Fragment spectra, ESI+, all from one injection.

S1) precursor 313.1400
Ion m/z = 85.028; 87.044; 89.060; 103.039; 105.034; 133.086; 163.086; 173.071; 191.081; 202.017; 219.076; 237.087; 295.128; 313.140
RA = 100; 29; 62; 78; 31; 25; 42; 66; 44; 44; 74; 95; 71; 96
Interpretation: Ion C14H21N2O6+, likely [M+H]+ of C14H20N2O6; structure open. Retention time: 1.4 min.
Peak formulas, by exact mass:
- 313.140: precursor
- 295.128: C14H19N2O5+ (H2O lost)
- 237.087: C11H13N2O4+ (C3H8O2 lost)
- 219.076: C11H11N2O3+ (C3H10O3 lost)
- 191.081: C10H11N2O2+
- 163.086: C9H11N2O+
- 133.086: C6H13O3+
- 105.034: C7H5O+
- 103.039: C4H7O3+
- 89.060: C4H9O2+
- 87.044: C4H7O2+
- 85.028: C4H5O2+

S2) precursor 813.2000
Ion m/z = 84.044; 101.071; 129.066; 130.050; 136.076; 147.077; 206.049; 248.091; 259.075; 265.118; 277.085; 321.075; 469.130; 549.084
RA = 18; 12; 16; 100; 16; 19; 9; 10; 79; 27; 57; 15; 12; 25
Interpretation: Fragments with one fitting formula: 147.077 C5H11N2O3+, 136.076 C8H10NO+, 130.050 C5H8NO3+, 129.066 C5H9N2O2+, 101.071 C4H9N2O+, 84.044 C4H6NO+. Possible markers: 136.076 (tyrosine immonium), 84.044 (glutamate or glutamine fragment). No confident formula. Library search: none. Retention time: 1.6 min.

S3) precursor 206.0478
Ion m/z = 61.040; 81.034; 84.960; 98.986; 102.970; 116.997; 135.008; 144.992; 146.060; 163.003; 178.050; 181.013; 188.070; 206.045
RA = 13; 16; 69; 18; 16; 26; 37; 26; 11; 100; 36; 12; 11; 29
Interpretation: Ion formula probably C7H12NO4S+. Another ion of the same compound would help confirm this. Much of the strong signal is not assigned to this ion. Retention time: 1.8 min.

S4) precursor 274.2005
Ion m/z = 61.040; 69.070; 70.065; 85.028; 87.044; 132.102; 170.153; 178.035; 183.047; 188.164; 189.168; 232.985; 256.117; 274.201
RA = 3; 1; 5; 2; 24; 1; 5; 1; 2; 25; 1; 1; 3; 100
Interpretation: Ion formula probably C14H28NO4+. Retention time: 1.8 min.
Structure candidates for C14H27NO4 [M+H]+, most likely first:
- 3-[3-carboxypropyl(hexyl)amino]-2-methylpropanoic acid, CCCCCCN(CCCC(=O)O)CC(C)C(=O)O (0.13)
- none of these (0.87)
Peak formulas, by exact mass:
- 274.201: precursor
- 188.164: C10H22NO2+ (C4H6O2 lost)
- 170.153: C10H20NO+
- 132.102: C6H14NO2+
- 87.044: C4H7O2+
- 85.028: C4H5O2+
- 70.065: C4H8N+
- 69.070: C5H9+

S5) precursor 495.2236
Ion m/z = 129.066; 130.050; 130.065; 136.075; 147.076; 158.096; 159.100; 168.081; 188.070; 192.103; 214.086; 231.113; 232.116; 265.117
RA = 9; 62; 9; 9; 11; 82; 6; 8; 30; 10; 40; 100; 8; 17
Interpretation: Fragments with one fitting formula: 158.096 C11H12N+, 147.076 C5H11N2O3+, 130.065 C9H8N+, 130.050 C5H8NO3+, 129.066 C5H9N2O2+. Formula candidates: C26H31N4O6+ (score 0.18, explains 94%). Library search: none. Retention time: 1.8 min.

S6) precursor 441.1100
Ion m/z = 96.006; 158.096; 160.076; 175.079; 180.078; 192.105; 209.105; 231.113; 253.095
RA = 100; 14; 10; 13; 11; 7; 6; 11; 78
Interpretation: Fragments with one fitting formula: 158.096 C11H12N+. Formula candidates: C22H21N2O6S+ (score 0.08, explains 91%). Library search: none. Retention time: 1.9 min.

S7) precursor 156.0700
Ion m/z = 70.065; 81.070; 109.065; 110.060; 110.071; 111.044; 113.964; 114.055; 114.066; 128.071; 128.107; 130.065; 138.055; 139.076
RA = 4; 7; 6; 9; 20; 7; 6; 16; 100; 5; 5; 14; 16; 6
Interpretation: Fragments with one fitting formula: 81.070 C6H9+. No confident formula. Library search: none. Retention time: 2.0 min.

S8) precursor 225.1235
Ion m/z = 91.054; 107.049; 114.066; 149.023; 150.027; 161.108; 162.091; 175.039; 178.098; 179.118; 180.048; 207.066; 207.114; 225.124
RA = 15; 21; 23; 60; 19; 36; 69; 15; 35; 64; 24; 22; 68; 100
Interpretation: Ion C11H17N2O3+, likely [M+H]+ of C11H16N2O3; structure open. Retention time: 2.1 min.
Peak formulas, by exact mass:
- 225.124: precursor
- 179.118: C10H15N2O+ (CH2O2 lost)
- 162.091: C10H12NO+ (CH5NO2 lost)
- 161.108: C10H13N2+ (CH2O2 + H2O lost)
- 107.049: C7H7O+
- 91.054: C7H7+

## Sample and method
Species: Homo sapiens
MS platform: Q Exactive
Preparation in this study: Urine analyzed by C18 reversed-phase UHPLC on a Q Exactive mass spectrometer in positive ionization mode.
Sample: method: C18 RP-UHPLC positive mode, Q Exactive; clinical group: healthy; material: urine
Data set: SEED Grants - - Urine
MassIVE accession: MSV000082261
